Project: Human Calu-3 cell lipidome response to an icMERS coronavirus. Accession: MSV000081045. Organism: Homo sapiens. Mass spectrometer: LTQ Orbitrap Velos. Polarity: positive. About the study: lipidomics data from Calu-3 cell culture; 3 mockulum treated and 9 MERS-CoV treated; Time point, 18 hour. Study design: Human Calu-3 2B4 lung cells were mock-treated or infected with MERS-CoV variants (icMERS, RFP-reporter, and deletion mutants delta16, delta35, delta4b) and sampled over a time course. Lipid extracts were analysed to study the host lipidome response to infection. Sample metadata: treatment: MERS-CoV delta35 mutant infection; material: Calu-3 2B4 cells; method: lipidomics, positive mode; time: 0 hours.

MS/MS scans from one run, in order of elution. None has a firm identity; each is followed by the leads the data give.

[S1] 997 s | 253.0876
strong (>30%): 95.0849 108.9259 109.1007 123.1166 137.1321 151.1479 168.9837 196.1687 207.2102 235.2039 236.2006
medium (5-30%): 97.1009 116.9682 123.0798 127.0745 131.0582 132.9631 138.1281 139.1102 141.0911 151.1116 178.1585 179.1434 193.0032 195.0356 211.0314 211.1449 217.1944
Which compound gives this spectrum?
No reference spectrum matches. Formula: undetermined. Small ions: 151.1116 C10H15O+, 141.0911 C8H13O2+, 123.1166 C9H15+, 109.1007 C8H13+, 97.1009 C7H13+, 95.0849 C7H11+.

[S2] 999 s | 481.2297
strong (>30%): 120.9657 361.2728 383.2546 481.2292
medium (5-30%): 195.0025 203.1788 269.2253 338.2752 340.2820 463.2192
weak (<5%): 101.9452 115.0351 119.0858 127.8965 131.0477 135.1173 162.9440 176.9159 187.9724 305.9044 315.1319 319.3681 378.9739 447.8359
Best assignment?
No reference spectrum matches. Formula: undetermined. Losses from the precursor: H2O to 463.2192, H3PO4 to 383.2546.

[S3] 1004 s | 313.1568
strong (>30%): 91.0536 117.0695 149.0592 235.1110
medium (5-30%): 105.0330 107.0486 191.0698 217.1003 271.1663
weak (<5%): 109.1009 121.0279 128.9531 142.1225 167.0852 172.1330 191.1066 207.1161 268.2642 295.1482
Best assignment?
Best ion formula, uncertain: C23H21O+. The call may need more than this one scan.
Chance of each structure for C23H20O [M+H]+: 1,3,5-triphenylpent-4-en-1-one, O=C(CC(C=Cc1ccccc1)c1ccccc1)c1ccccc1, p=0.10 | something else, p=0.90
Assigned peaks: m/z 91.0536 C7H7+ | m/z 105.0330 C7H5O+ | m/z 107.0486 C7H7O+ | m/z 117.0695 C9H9+ (loss of C14H12O) | m/z 217.1003 C17H13+ (loss of C6H8O) | m/z 235.1110 C17H15O+ (loss of C6H6) | m/z 295.1482 C23H19+ (loss of H2O)

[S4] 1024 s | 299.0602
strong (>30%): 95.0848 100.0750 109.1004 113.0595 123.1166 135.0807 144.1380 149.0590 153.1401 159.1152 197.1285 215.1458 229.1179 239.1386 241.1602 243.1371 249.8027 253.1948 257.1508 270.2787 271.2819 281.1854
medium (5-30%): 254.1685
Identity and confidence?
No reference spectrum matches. Formula: undetermined. Small ions: 135.0807 C9H11O+, 95.0848 C7H11+.

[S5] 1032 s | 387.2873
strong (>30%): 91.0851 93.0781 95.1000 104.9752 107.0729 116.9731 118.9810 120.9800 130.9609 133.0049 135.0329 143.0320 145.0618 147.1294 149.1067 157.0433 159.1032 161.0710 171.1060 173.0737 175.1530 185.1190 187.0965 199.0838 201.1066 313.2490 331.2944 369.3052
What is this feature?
Composition C25H39O3+; not identified further. A better scan would help confirm this. Some main peaks are unassigned, so the spectrum may be mixed.

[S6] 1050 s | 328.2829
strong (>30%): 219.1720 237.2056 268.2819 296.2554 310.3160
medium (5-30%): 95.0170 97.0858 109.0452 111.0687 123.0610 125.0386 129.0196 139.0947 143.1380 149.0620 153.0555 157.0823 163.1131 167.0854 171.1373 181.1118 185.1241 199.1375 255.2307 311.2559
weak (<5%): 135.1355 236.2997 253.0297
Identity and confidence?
Best ion formula, uncertain: C19H38NO3+. Some main peaks are unassigned, so the spectrum may be mixed.

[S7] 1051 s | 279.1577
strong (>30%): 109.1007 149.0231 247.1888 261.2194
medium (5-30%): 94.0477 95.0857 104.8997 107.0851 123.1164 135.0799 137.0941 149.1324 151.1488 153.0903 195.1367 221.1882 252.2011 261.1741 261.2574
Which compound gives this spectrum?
Ion C16H23O4+, likely [M+H]+ of C16H22O4; structure open. Class: Benzene and substituted derivatives.
Assigned peaks: m/z 95.0857 C7H11+ (loss of C9H12O4) | m/z 107.0851 C8H11+ (loss of C8H12O4) | m/z 109.1007 C8H13+ (loss of C8H10O4) | m/z 123.1164 C9H15+ (loss of C7H8O4) | m/z 135.0799 C9H11O+ (loss of C7H12O3) | m/z 149.0231 C8H5O3+ (loss of C8H18O) | m/z 149.1324 C11H17+ (loss of C5H6O4) | m/z 153.0903 C9H13O2+ (loss of C7H10O2) | m/z 195.1367 C12H19O2+ (loss of C4H4O2)

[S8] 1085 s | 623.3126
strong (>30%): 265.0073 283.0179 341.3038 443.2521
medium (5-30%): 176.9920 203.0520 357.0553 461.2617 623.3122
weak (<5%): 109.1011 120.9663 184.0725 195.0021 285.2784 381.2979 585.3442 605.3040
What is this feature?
Probably LPI 18:0, C27H53O12P, as [M+Na]+.
Assigned peaks: m/z 176.9920 C3H7NaO5P+ | m/z 195.0021 C3H9NaO6P+ | m/z 203.0520 C6H12NaO6+ | m/z 265.0073 C6H11NaO8P+ | m/z 283.0179 C6H13NaO9P+ | m/z 341.3038 C21H41O3+ | m/z 443.2521 C21H41NaO6P+ (loss of C6H12O6) | m/z 461.2617 C21H43NaO7P+ (loss of C6H10O5) | m/z 605.3040 C27H51NaO11P+ (loss of H2O) | m/z 623.3122 C27H53NaO12P+ precursor

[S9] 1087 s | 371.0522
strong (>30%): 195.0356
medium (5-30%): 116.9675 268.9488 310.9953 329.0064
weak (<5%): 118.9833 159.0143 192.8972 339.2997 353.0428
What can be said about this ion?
Likely metal adduct ion.

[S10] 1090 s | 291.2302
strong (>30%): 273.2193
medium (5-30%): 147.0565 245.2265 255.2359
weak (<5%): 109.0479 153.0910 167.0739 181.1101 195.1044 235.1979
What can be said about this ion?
Ion C19H31O2+, likely [M+H]+ of C19H30O2; structure open.
Chance of each structure for C19H30O2 [M+H]+: Dihydrotestosterone, CC12CCC3C(CCC4CC(=O)CCC43C)C1CCC2O, p=0.15 | something else, p=0.85
Assigned peaks: m/z 245.2265 C18H29+ (loss of CH2O2) | m/z 273.2193 C19H29O+ (loss of H2O)

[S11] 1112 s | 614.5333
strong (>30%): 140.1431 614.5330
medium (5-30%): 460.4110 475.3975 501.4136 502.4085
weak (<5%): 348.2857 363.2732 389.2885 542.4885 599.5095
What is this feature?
Likely inorganic or metal-containing ion. A better scan would help confirm this.

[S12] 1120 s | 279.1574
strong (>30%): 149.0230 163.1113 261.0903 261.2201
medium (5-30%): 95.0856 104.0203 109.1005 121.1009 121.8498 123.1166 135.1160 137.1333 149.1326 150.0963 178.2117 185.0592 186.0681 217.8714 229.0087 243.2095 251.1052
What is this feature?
Ion C16H23O4+, likely [M+H]+ of C16H22O4; structure open.

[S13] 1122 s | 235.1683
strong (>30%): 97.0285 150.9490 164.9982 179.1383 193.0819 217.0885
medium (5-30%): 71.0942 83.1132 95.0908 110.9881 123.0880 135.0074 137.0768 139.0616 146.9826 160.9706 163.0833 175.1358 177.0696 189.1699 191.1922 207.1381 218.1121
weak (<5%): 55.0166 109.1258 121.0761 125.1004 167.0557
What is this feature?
Best ion formula, uncertain: C15H23O2+. Some main peaks are unassigned, so the spectrum may be mixed.

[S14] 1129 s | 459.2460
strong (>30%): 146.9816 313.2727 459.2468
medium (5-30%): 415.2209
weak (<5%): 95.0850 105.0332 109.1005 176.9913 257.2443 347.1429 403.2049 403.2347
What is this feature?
Tentatively C=COP(=O)(O)OCC(O)COC(=O)CCCCCCCCCCCCCCC or a related isomer (C21H41O7P, [M+Na]+). Class: Glycerophospholipids.
Chance of each structure for C21H41O7P [M+Na]+: C=COP(=O)(O)OCC(O)COC(=O)CCCCCCCCCCCCCCC, p=0.25 | CCCCCCCCCCCCCCCC(=O)OCC(O)COP1(=O)OCCO1 (in silico), p=0.10 | something else, p=0.65
Assigned peaks: m/z 146.9816 C2H5NaO4P+ | m/z 176.9913 C3H7NaO5P+ | m/z 313.2727 C19H37O3+ (loss of C2H4NaO4P) | m/z 415.2209 C19H37NaO6P+ (loss of C2H4O) | m/z 459.2468 C21H41NaO7P+ precursor

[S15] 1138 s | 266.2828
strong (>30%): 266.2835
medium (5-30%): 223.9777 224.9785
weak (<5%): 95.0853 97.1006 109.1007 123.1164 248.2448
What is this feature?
Best ion formula, uncertain: C18H36N+. A better scan would help confirm this.
